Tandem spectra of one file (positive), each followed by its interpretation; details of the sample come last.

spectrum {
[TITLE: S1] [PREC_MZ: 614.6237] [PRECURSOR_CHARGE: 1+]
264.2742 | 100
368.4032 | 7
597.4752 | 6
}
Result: Tentative composition C42H80NO+. This scan alone may not settle the call. Much of the strong signal is not assigned to this ion. Elutes at 1525 s.

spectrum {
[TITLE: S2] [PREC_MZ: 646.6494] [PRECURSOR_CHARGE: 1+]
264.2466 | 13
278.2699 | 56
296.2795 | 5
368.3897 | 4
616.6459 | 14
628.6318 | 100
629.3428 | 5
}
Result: Composition C43H84NO2+; not identified further. This scan alone may not settle the call. Elutes at 1537 s.

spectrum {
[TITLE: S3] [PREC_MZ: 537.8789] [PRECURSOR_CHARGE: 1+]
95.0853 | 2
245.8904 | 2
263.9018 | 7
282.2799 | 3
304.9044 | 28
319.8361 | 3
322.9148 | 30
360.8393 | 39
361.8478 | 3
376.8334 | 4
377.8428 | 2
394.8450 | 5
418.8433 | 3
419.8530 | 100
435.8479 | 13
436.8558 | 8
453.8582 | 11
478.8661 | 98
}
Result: Likely inorganic or metal-containing ion. Elutes at 1549 s.

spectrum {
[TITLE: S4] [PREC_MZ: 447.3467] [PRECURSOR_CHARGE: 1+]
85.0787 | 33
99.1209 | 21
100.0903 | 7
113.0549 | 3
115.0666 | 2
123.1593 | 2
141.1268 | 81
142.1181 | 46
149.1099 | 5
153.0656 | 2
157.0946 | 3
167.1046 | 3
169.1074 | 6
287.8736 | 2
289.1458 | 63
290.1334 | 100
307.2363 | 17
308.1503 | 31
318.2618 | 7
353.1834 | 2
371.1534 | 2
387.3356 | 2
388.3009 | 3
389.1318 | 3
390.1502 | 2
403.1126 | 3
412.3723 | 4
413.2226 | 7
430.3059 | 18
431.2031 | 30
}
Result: Tentative composition C28H47O4+. Much of the strong signal is not assigned to this ion. Elutes at 1555 s.

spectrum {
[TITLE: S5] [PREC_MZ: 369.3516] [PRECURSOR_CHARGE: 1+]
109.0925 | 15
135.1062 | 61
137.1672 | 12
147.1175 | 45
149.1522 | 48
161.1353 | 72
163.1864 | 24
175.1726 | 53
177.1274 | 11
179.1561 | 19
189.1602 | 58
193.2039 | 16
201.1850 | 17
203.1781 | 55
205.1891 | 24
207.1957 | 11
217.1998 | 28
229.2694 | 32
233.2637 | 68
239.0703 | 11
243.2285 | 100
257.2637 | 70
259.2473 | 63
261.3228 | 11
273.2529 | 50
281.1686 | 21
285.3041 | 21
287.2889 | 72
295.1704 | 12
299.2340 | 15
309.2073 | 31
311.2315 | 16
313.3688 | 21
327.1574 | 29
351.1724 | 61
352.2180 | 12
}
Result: Composition C27H45+; not identified further. This scan alone may not settle the call. Elutes at 1559 s.

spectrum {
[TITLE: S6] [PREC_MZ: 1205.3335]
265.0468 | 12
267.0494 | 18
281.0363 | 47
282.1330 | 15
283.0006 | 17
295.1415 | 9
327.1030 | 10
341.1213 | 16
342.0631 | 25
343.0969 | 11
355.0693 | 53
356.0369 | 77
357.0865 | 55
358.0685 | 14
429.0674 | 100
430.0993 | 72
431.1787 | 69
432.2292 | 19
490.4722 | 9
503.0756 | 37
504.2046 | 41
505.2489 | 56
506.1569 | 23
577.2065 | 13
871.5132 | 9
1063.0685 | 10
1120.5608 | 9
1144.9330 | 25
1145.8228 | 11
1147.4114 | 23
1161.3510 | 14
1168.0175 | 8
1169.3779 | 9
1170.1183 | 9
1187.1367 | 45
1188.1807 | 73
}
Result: Likely siloxane background ion. This scan alone may not settle the call. Elutes at 1560 s.

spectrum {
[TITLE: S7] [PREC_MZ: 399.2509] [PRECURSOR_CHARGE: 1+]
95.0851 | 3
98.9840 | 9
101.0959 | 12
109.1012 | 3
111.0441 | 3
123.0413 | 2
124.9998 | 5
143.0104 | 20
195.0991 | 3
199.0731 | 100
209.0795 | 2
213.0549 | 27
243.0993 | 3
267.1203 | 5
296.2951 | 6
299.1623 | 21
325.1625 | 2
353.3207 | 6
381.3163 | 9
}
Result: Likely Tri(butoxyethyl)phosphate, CCCCOCCOP(=O)(OCCOCCCC)OCCOCCCC (C18H39O7P, [M+H]+). Likely class: Organic phosphoric acids and derivatives. Elutes at 1571 s.
Annotated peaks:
98.9840: H4O4P+
101.0959: C6H13O+
124.9998: C2H6O4P+
143.0104: C2H8O5P+
199.0731: C6H16O5P+
299.1623: C12H28O6P+ loss of C6H12O
Chance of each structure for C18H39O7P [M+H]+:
Tri(butoxyethyl)phosphate, CCCCOCCOP(=O)(OCCOCCCC)OCCOCCCC (0.89)
something else (0.11)

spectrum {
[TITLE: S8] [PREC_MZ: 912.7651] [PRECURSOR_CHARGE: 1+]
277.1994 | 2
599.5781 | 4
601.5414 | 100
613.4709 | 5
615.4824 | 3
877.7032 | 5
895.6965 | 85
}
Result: Tentative composition C57H102NO7+. Elutes at 1583 s.
Annotated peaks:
599.5781: C41H75O2+
601.5414: C36H73O6+

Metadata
Species: Homo sapiens
Acquired on: LTQ Velos ETD
Run details: material: blood plasma; clinical group: undiagnosed disease network participant (proband or relative); method: LC-MS/MS lipidomics positive mode
Data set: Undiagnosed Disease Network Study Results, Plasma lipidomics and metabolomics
